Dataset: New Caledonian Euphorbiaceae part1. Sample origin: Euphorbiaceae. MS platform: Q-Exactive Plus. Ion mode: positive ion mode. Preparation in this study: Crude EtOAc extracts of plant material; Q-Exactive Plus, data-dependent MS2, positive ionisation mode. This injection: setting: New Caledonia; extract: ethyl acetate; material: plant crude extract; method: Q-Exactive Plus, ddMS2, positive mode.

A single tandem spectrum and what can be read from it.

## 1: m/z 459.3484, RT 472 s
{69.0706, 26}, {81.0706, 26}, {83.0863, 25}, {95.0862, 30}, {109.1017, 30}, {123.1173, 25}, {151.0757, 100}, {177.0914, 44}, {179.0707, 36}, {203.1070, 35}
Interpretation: Fragments with one fitting formula: 123.1173 C9H15+, 109.1017 C8H13+, 95.0862 C7H11+, 83.0863 C6H11+, 81.0706 C6H9+, 69.0706 C5H9+.
